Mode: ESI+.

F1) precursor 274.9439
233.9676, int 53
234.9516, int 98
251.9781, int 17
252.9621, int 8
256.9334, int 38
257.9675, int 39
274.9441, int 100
Likely inorganic or metal-containing ion. Observed at 1.6 min.

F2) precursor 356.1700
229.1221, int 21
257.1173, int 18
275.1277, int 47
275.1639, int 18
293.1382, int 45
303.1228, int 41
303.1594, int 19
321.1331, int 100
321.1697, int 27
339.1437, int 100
Mass differences fit NH3 to 339.1437, H2O + NH3 to 321.1331. Tentative formulas, best first: C17H26NO7+ (76% of fragment height). Top candidate: [M+NH4]+ of C17H22O7. Under C17H26NO7+: assigned ions: 339.1437 C17H23O7+, 321.1331 C17H21O6+, 293.1382 C16H21O5+, 275.1277 C16H19O4+. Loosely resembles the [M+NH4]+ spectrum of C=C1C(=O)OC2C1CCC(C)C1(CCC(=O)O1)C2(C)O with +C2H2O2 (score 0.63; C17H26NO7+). Observed at 1.5 min.

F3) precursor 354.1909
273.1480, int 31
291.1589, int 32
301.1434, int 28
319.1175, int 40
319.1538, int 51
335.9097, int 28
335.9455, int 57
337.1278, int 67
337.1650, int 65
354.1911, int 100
Mass differences fit NH3 to 337.1650, H2O + NH3 to 319.1538. Assigned ions: 337.1650 C18H25O6+, 319.1538 C18H23O5+. C18H28NO6+; most likely C18H24O6 as [M+NH4]+. No structure assigned. Observed at 1.5 min.

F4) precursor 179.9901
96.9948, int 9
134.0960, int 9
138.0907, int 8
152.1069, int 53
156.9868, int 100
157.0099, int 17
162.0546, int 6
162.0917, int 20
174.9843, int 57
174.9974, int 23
Likely calcium adduct ion: CaC5H6N3S+. Observed at 1.7 min.

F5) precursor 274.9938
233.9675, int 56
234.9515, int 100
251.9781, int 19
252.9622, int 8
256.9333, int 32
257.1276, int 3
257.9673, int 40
Likely inorganic or metal-containing ion. Observed at 1.7 min.

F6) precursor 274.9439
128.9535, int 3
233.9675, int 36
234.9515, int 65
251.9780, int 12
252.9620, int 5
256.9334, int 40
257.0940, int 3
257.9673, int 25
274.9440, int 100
Likely inorganic or metal-containing ion. Observed at 1.5 min.

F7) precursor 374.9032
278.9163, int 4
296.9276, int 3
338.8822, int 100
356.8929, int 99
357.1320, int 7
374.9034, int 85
Likely inorganic or metal-containing ion. Observed at 1.5 min.

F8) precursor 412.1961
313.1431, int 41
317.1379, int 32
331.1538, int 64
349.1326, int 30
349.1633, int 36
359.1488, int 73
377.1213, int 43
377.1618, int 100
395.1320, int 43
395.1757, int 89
Assigned ions: 359.1488 C20H23O6+, 331.1538 C19H23O5+, 313.1431 C19H21O4+. C20H30NO8+; most likely C20H26O8 as [M+NH4]+. No structure assigned. Observed at 1.5 min.

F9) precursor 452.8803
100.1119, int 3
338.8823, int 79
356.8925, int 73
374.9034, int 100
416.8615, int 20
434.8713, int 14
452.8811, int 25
Likely inorganic or metal-containing ion. Observed at 1.5 min.

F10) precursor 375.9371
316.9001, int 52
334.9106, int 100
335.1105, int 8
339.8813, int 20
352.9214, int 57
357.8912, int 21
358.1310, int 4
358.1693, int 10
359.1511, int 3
Likely inorganic or metal-containing ion. Observed at 1.7 min.

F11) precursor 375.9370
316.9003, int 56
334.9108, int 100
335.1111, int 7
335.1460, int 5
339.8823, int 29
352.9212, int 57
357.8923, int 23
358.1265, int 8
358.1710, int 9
Likely inorganic or metal-containing ion. Observed at 1.6 min.

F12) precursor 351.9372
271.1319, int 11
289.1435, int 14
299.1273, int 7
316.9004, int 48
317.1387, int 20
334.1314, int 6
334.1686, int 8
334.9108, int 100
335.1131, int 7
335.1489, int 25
Mass differences fit NH3 to 334.9108, H2O + NH3 to 316.9004. Observed at 1.7 min.

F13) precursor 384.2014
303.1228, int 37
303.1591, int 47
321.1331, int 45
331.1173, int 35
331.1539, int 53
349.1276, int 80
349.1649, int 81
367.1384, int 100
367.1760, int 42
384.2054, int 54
Mass differences fit NH3 to 367.1760, H2O + NH3 to 349.1649. Observed at 1.6 min.

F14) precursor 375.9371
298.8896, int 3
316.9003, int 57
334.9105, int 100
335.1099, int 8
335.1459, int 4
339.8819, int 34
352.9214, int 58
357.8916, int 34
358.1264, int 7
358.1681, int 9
Likely inorganic or metal-containing ion. Observed at 1.4 min.

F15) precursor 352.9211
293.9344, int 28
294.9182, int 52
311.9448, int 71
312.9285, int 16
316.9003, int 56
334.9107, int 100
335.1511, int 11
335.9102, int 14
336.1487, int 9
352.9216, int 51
Likely inorganic or metal-containing ion. Observed at 1.5 min.

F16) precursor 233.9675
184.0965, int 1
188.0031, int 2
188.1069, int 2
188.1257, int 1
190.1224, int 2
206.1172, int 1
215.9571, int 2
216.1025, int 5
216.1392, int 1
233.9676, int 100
Mass differences fit H2O to 215.9571. Observed at 1.5 min.

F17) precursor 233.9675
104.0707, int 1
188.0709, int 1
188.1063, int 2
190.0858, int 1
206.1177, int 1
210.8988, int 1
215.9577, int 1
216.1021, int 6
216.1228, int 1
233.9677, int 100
Mass differences fit H2O to 215.9577. Observed at 1.7 min.

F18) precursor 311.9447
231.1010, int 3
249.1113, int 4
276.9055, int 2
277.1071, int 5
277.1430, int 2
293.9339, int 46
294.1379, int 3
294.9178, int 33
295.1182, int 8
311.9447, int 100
Mass differences fit NH3 to 294.9178, H2O to 293.9339. Observed at 1.5 min.

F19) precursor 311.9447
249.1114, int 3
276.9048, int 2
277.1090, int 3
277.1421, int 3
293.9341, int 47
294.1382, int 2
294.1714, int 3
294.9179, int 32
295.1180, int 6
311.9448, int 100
Mass differences fit NH3 to 294.9179, H2O to 293.9341. Observed at 1.6 min.

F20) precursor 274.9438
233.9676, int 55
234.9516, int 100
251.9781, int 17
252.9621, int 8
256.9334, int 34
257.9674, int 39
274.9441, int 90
Likely inorganic or metal-containing ion. Observed at 1.7 min.

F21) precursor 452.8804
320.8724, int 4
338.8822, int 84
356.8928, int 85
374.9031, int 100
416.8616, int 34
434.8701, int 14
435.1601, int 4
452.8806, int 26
Likely inorganic or metal-containing ion. Observed at 1.7 min.

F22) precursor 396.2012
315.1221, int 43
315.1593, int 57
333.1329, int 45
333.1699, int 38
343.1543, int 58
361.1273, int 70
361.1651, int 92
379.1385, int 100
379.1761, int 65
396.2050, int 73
Mass differences fit H2O + NH3 to 361.1651. Observed at 1.5 min.

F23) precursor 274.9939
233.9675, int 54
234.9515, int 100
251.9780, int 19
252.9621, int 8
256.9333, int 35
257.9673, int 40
Likely inorganic or metal-containing ion. Observed at 1.6 min.

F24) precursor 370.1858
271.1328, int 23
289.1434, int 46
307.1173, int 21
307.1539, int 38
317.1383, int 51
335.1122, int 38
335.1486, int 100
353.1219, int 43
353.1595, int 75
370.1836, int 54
Mass differences fit NH3 to 353.1595, H2O + NH3 to 335.1486. Tentative formulas, best first: C18H28NO7+ (77% of fragment height). Top candidate: [M+NH4]+ of C18H24O7. Under C18H28NO7+: peaks explained: 353.1595 C18H25O7+, 335.1486 C18H23O6+, 317.1383 C18H21O5+, 307.1539 C17H23O5+, 289.1434 C17H21O4+, 271.1328 C17H19O3+. Observed at 1.5 min.

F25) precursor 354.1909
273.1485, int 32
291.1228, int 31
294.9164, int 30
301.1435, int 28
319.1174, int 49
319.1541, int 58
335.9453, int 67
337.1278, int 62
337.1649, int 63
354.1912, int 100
Mass differences fit NH3 to 337.1649, H2O + NH3 to 319.1541. Fragments: 337.1649 C18H25O6+, 319.1541 C18H23O5+. C18H28NO6+; most likely C18H24O6 as [M+NH4]+. No structure assigned. Observed at 1.6 min.

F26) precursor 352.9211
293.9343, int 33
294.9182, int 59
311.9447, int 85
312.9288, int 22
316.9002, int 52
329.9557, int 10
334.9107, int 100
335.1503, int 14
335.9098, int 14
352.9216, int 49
Likely inorganic or metal-containing ion. Observed at 1.6 min.

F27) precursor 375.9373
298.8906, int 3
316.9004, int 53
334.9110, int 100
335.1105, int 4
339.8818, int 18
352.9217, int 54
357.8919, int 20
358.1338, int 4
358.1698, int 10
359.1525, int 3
Likely inorganic or metal-containing ion. Observed at 1.8 min.

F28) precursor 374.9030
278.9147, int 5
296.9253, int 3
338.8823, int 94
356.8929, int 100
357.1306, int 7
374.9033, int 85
Likely inorganic or metal-containing ion. Observed at 1.7 min.

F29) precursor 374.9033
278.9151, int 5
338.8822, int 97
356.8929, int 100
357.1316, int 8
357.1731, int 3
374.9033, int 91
Likely inorganic or metal-containing ion. Observed at 1.6 min.

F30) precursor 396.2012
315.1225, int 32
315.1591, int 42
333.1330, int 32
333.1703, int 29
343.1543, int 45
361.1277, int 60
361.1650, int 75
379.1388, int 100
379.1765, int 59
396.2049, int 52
Mass differences fit H2O + NH3 to 361.1650. Observed at 1.6 min.

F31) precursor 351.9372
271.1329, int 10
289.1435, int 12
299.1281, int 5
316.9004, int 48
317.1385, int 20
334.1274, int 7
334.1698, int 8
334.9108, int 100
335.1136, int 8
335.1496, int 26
Mass differences fit NH3 to 334.9108, H2O + NH3 to 316.9004. Observed at 1.6 min.

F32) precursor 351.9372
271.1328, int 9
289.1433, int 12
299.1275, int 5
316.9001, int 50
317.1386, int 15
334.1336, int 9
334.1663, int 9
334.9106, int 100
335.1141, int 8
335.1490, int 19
Mass differences fit NH3 to 334.9106, H2O + NH3 to 316.9001. Observed at 1.5 min.

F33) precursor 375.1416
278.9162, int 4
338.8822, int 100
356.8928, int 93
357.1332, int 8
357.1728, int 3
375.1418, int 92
The ion is C18H24NaO7+. Another ion of the same compound would help confirm this. Observed at 1.5 min.

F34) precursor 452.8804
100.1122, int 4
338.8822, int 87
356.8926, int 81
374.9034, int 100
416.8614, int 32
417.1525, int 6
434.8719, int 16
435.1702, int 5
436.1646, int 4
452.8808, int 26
Likely inorganic or metal-containing ion. Observed at 1.6 min.

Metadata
Source given for the study: environmental samples
Mass spectrometer: Q Exactive
Preparation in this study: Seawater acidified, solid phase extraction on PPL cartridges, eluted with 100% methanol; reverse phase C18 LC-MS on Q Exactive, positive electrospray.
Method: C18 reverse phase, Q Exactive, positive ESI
Extract: solid phase extraction (PPL), methanol
Material: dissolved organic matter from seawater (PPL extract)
Dataset: Lab ETNP 2017 and 2018
